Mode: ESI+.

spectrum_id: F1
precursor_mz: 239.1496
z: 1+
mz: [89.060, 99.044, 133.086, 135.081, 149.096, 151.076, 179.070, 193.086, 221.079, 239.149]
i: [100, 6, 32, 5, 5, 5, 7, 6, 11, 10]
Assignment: Tentative composition C10H23O6+. Retention time: 1.1 min.
Assigned peaks: 239.149: C10H23O6+ (precursor); 151.076: C9H11O2+; 149.096: C10H13O+; 135.081: C9H11O+; 133.086: C6H13O3+; 99.044: C5H7O2+; 89.060: C4H9O2+
Candidates for C10H22O6 [M+H]+, with the chance of each: 43% pentaethylene glycol, OCCOCCOCCOCCOCCO; 57% other

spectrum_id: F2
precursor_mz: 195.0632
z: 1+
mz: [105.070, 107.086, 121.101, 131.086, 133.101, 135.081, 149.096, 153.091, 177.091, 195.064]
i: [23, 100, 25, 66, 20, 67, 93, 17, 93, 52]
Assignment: Tentative composition C8H12NaO4+. Retention time: 1.1 min.

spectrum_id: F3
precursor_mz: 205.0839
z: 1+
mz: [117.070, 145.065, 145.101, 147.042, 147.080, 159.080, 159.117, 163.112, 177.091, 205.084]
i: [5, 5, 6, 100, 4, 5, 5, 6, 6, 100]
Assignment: Tentative composition C10H14NaO3+. Retention time: 1.1 min.
Assigned peaks: 205.084: C10H14NaO3+ (precursor); 147.080: C10H11O+; 147.042: C7H8NaO2+; 145.065: C10H9O+; 117.070: C9H9+
Candidates for C10H14O3 [M+Na]+, with the chance of each: 9% 2,2,6-trimethyl-7,7a-dihydro-3aH-1,3-benzodioxol-4-one, CC1=CC(=O)C2OC(C)(C)OC2C1; 7% 2,2-dimethyl-4,4a,8,8a-tetrahydro-1,3-benzodioxin-5-one, CC1(C)OCC2C(=O)C=CCC2O1; 6% 5-[(4S)-2,2-dimethyl-1,3-dioxolan-4-yl]penta-2,4-dienal, CC1(C)OCC(C=CC=CC=O)O1; 4% 2,2,3a-trimethyl-4,7a-dihydro-1,3-benzodioxol-5-one, CC1(C)OC2C=CC(=O)CC2(C)O1; 3% 2,2,7a-trimethyl-3a,4-dihydro-1,3-benzodioxol-5-one, CC1(C)OC2CC(=O)C=CC2(C)O1; 71% other

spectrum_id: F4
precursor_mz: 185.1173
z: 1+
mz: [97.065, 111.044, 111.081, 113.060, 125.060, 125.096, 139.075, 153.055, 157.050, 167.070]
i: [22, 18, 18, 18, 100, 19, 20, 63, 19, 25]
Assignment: Ion C10H17O3+, likely [M+H]+ of C10H16O3; structure open. Retention time: 1.1 min.
Assigned peaks: 139.075: C8H11O2+; 125.096: C8H13O+; 125.060: C7H9O2+; 113.060: C6H9O2+; 111.081: C7H11O+; 111.044: C6H7O2+; 97.065: C6H9O+

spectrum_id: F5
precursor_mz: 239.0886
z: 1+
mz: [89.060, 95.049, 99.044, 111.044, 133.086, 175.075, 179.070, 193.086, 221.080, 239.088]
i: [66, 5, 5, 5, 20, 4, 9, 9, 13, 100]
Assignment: Ion C10H16NaO5+, likely [M+Na]+ of C10H16O5; structure open. Retention time: 1.1 min.
Assigned peaks: 239.088: C10H16NaO5+ (precursor); 179.070: C10H11O3+; 133.086: C6H13O3+; 111.044: C6H7O2+; 99.044: C5H7O2+; 95.049: C6H7O+; 89.060: C4H9O2+

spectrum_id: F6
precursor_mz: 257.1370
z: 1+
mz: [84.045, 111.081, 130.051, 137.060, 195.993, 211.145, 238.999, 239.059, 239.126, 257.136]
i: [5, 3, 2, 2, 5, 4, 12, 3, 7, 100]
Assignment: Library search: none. No confident formula. Neutral losses: H2O to 239.126. Fragments with one fitting formula: 137.060 C8H9O2+, 111.081 C7H11O+, 84.045 C4H6NO+. Retention time: 1.2 min.

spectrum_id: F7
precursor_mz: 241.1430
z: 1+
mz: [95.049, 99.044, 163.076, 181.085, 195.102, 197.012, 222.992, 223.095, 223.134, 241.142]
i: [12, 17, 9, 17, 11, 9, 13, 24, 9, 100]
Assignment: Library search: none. No confident formula. Neutral losses: C2H6O to 195.102. Fragments with one fitting formula: 99.044 C5H7O2+, 95.049 C6H7O+. Retention time: 1.4 min.

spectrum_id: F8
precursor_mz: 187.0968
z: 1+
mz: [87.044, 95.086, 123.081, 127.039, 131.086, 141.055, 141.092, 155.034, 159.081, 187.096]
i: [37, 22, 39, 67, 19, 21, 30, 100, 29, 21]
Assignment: Ion C9H15O4+, likely [M+H]+ of C9H14O4; structure open. Retention time: 1.4 min.
Assigned peaks: 187.096: C9H15O4+ (precursor); 141.092: C8H13O2+; 141.055: C7H9O3+; 127.039: C6H7O3+; 123.081: C8H11O+; 95.086: C7H11+; 87.044: C4H7O2+

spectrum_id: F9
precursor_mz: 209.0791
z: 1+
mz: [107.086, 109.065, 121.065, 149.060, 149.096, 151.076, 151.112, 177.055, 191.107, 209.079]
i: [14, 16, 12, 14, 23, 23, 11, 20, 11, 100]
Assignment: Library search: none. No confident formula. Fragments with one fitting formula: 109.065 C7H9O+, 107.086 C8H11+. Retention time: 1.5 min.

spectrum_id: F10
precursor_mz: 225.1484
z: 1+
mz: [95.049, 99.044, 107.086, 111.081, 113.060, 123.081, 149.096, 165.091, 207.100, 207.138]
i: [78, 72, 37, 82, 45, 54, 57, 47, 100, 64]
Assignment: Ion C13H21O3+, likely [M+H]+ of C13H20O3; structure open. Retention time: 1.5 min.
Assigned peaks: 207.138: C13H19O2+; 165.091: C10H13O2+; 149.096: C10H13O+; 123.081: C8H11O+; 113.060: C6H9O2+; 111.081: C7H11O+; 107.086: C8H11+; 99.044: C5H7O2+; 95.049: C6H7O+

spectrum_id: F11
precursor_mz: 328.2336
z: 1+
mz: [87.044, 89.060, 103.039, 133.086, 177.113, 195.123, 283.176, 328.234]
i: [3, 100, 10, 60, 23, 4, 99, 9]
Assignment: [M+NH4]+ of C14H30O7; best candidate, uncertain: CCOCCOCCOCCOCCOCCOCCO. Class: Organooxygen compounds. Retention time: 1.6 min.
Assigned peaks: 328.234: C14H34NO7+ (precursor); 283.176: C12H27O7+; 177.113: C8H17O4+; 133.086: C6H13O3+; 103.039: C4H7O3+; 89.060: C4H9O2+
Candidates for C14H30O7 [M+NH4]+, with the chance of each: 63% CCOCCOCCOCCOCCOCCOCCO; 37% other

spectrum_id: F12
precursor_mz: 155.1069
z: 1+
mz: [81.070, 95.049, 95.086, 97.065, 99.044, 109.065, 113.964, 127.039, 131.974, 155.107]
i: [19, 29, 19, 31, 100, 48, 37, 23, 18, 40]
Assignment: Ion C9H15O2+, likely [M+H]+ of C9H14O2; structure open. Retention time: 1.6 min.
Assigned peaks: 155.107: C9H15O2+ (precursor); 109.065: C7H9O+; 99.044: C5H7O2+; 97.065: C6H9O+; 95.086: C7H11+; 95.049: C6H7O+; 81.070: C6H9+

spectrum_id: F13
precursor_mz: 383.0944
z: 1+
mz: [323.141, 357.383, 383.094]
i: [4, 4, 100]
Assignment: Tentative composition C15H20NaO10+. A better scan would help confirm this. Retention time: 1.6 min.

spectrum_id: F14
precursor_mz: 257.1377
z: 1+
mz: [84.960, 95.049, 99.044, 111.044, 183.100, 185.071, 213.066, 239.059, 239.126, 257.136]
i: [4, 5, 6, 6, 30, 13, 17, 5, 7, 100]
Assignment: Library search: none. No confident formula. Neutral losses: H2O to 239.126. Fragments with one fitting formula: 111.044 C6H7O2+, 99.044 C5H7O2+, 95.049 C6H7O+. Retention time: 1.6 min.

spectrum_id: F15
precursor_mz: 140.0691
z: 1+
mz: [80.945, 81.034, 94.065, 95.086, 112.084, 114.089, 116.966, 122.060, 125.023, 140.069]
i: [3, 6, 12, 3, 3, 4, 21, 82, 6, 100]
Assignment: Likely inorganic or metal-containing ion. A better scan would help confirm this. Retention time: 1.7 min.

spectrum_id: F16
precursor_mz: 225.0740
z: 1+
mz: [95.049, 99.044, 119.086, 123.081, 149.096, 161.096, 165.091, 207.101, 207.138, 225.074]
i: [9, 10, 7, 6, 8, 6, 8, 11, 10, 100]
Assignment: Ion C9H14NaO5+, likely [M+Na]+ of C9H14O5; structure open. Retention time: 1.8 min.
Assigned peaks: 225.074: C9H14NaO5+ (precursor); 123.081: C8H11O+; 99.044: C5H7O2+; 95.049: C6H7O+

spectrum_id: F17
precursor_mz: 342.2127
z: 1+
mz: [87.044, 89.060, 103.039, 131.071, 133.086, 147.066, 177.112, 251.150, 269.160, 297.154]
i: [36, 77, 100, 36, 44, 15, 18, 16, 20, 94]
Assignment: [M+NH4]+ of C14H28O8; a weak lead is CCOC(=O)COCCOCCOCCOCCOCCO or something close to it. Retention time: 1.8 min.
Assigned peaks: 297.154: C12H25O8+; 269.160: C11H25O7+; 251.150: C11H23O6+; 177.112: C8H17O4+; 147.066: C6H11O4+; 133.086: C6H13O3+; 131.071: C6H11O3+; 103.039: C4H7O3+; 89.060: C4H9O2+; 87.044: C4H7O2+
Candidates for C14H28O8 [M+NH4]+, with the chance of each: 42% CCOC(=O)COCCOCCOCCOCCOCCO; 58% other

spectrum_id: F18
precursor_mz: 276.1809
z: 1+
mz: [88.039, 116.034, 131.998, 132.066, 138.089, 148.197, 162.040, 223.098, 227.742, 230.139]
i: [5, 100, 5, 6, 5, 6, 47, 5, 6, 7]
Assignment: Tentative composition C13H26NO5+. Class: Carboxylic acids and derivatives. Retention time: 1.8 min.
Assigned peaks: 230.139: C11H20NO4+; 162.040: C5H8NO5+; 132.066: C5H10NO3+; 116.034: C4H6NO3+; 88.039: C3H6NO2+
Candidates for C13H25NO5 [M+H]+, with the chance of each: 6% 4-methylpentyl 3-(2-methoxyethoxycarbonylamino)propanoate, COCCOC(=O)NCCC(=O)OCCCC(C)C; 5% hexyl 3-(2-methoxyethoxycarbonylamino)propanoate, CCCCCCOC(=O)CCNC(=O)OCCOC; 89% other

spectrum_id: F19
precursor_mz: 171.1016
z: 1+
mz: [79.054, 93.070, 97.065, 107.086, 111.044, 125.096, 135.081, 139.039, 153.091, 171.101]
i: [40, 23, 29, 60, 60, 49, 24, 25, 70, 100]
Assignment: The ion is C9H15O3+. A better scan would help confirm this. Retention time: 1.8 min.
Assigned peaks: 171.101: C9H15O3+ (precursor); 153.091: C9H13O2+; 135.081: C9H11O+; 125.096: C8H13O+; 111.044: C6H7O2+; 107.086: C8H11+; 97.065: C6H9O+; 93.070: C7H9+; 79.054: C6H7+

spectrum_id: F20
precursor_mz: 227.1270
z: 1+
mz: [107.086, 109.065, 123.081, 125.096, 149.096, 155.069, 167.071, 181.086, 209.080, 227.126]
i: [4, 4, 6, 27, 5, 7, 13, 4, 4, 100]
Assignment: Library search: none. No confident formula. Neutral losses: C2H6O to 181.086. Fragments with one fitting formula: 125.096 C8H13O+, 123.081 C8H11O+, 109.065 C7H9O+, 107.086 C8H11+. Retention time: 1.8 min.

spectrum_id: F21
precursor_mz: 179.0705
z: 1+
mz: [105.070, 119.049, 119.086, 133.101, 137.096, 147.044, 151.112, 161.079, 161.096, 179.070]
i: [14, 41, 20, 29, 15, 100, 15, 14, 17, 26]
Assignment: [M+H]+ of C10H10O3; a weak lead is Methyl 4-hydroxycinnamate, COC(=O)C=Cc1ccc(O)cc1 or something close to it. Retention time: 1.9 min.
Assigned peaks: 179.070: C10H11O3+ (precursor); 147.044: C9H7O2+; 119.049: C8H7O+; 105.070: C8H9+
Candidates for C10H10O3 [M+H]+, with the chance of each: 34% Methyl 4-hydroxycinnamate, COC(=O)C=Cc1ccc(O)cc1; 7% Coniferyl aldehyde, COc1cc(C=CC=O)ccc1O; 59% other

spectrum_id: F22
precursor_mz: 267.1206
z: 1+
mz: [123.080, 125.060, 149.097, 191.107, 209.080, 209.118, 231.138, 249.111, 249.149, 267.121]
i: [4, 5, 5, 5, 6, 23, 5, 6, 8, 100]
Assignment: Ion C12H20NaO5+, likely [M+Na]+ of C12H20O5; structure open. Retention time: 1.9 min.
Assigned peaks: 267.121: C12H20NaO5+ (precursor); 249.111: C12H18NaO4+; 209.118: C12H17O3+; 209.080: C9H14NaO4+; 191.107: C12H15O2+; 149.097: C10H13O+; 125.060: C7H9O2+; 123.080: C8H11O+

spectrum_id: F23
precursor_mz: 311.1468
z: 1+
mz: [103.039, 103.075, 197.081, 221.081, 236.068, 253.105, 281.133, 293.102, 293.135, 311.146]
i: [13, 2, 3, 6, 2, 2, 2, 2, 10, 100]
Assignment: Tentative composition C14H24NaO6+. Retention time: 1.9 min.
Assigned peaks: 311.146: C14H24NaO6+ (precursor); 253.105: C11H18NaO5+; 197.081: C10H13O4+; 103.075: C5H11O2+; 103.039: C4H7O3+

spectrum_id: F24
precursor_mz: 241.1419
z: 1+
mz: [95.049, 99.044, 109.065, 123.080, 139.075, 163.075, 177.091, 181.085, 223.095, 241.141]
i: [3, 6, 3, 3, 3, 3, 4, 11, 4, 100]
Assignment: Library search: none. No confident formula. Fragments with one fitting formula: 123.080 C8H11O+, 109.065 C7H9O+, 99.044 C5H7O2+, 95.049 C6H7O+. Retention time: 1.9 min.

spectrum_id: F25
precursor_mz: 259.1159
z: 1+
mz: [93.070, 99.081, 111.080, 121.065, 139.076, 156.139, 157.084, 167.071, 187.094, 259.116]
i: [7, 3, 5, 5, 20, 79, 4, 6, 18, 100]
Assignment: Tentative composition C10H20NaO6+. This ion alone may not settle the call. Retention time: 2.0 min.

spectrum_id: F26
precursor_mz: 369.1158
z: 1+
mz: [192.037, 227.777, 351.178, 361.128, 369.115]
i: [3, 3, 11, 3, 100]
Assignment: The ion is C15H22NaO9+. A better scan would help confirm this. Retention time: 2.0 min.

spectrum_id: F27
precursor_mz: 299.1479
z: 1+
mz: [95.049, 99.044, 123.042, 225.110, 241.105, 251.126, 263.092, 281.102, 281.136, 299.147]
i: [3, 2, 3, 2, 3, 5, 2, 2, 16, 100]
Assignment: Ion C13H24NaO6+, likely [M+Na]+ of C13H24O6; structure open. A better scan would help confirm this. Retention time: 2.0 min.
Assigned peaks: 299.147: C13H24NaO6+ (precursor); 281.136: C13H22NaO5+; 251.126: C12H20NaO4+; 241.105: C10H18NaO5+; 225.110: C10H18NaO4+; 123.042: C5H8NaO2+; 99.044: C5H7O2+; 95.049: C6H7O+

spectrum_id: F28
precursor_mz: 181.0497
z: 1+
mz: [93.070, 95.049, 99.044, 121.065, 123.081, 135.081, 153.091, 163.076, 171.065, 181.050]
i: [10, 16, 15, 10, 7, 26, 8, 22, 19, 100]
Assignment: The ion is C9H9O4+. Retention time: 2.0 min.

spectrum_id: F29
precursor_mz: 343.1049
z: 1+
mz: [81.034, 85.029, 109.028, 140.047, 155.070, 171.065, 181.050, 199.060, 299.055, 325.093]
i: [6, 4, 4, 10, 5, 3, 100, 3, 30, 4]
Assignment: [M+H-H2O]+ of C15H20O10; a weak lead is COc1cc(C(=O)OCC2OC(O)C(O)C(O)C2O)cc(OC)c1O or something close to it. Class: Tannins. Retention time: 2.0 min.
Assigned peaks: 181.050: C9H9O4+; 155.070: C8H11O3+; 140.047: C7H8O3+•; 81.034: C5H5O+
Candidates for C15H20O10 [M+H-H2O]+, with the chance of each: 58% COc1cc(C(=O)OCC2OC(O)C(O)C(O)C2O)cc(OC)c1O; 5% Benzoic acid + 1O, 2MeO, O-Hex, COc1cc(C(=O)OC2OC(CO)C(O)C(O)C2O)cc(OC)c1O; 37% other

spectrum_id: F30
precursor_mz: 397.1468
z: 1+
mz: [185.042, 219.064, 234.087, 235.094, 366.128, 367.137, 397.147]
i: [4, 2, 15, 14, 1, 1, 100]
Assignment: [M+Na]+ of C17H26O9; a weak lead is Dihydrosyringin, COc1cc(CCCO)cc(OC)c1OC1OC(CO)C(O)C(O)C1O or something close to it. Class: Organooxygen compounds. Retention time: 2.1 min.
Assigned peaks: 397.147: C17H26NaO9+ (precursor); 367.137: C16H24NaO8+; 235.094: C11H16NaO4+; 234.087: C11H15NaO4+•; 185.042: C6H10NaO5+
Candidates for C17H26O9 [M+Na]+, with the chance of each: 54% Dihydrosyringin, COc1cc(CCCO)cc(OC)c1OC1OC(CO)C(O)C(O)C1O; 46% other

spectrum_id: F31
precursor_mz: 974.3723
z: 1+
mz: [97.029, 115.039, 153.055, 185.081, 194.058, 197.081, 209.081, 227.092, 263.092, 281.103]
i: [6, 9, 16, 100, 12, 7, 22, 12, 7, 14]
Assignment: Tentative composition C40H64NO26+. Retention time: 2.1 min.
Assigned peaks: 281.103: C14H17O6+; 263.092: C14H15O5+; 227.092: C11H15O5+; 209.081: C11H13O4+; 197.081: C10H13O4+; 194.058: C10H10O4+•; 185.081: C9H13O4+; 153.055: C8H9O3+; 115.039: C5H7O3+; 97.029: C5H5O2+

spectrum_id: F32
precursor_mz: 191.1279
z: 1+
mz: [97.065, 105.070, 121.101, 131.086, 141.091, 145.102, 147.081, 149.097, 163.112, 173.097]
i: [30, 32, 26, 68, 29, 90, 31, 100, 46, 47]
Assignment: The ion is C9H19O4+. This ion alone may not settle the call. Retention time: 2.1 min.

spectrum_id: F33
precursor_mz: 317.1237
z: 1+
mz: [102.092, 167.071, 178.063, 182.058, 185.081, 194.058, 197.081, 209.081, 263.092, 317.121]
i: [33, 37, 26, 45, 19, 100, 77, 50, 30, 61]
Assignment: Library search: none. No confident formula. Neutral losses: 3 H2O to 263.092, C5H8O4 to 185.081. Fragments with one fitting formula: 102.092 C5H12NO+. Retention time: 2.1 min.

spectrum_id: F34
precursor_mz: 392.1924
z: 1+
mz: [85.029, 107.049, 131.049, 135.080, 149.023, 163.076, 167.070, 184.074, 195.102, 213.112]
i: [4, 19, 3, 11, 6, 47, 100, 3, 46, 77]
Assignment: [M+NH4]+ of C17H26O9; a weak lead is Dihydrosyringin, COc1cc(CCCO)cc(OC)c1OC1OC(CO)C(O)C(O)C1O or something close to it. Class: Organooxygen compounds. Retention time: 2.1 min.
Assigned peaks: 213.112: C11H17O4+; 195.102: C11H15O3+; 167.070: C9H11O3+; 163.076: C10H11O2+; 149.023: C8H5O3+; 135.080: C9H11O+; 107.049: C7H7O+
Candidates for C17H26O9 [M+NH4]+, with the chance of each: 60% Dihydrosyringin, COc1cc(CCCO)cc(OC)c1OC1OC(CO)C(O)C(O)C1O; 40% other

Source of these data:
Source given for the study: Homo sapiens
Acquired on: Q Exactive
Setting: house
Extract: ethanol
Material: surface swab
Study: Homechem LCMS data
Keywords: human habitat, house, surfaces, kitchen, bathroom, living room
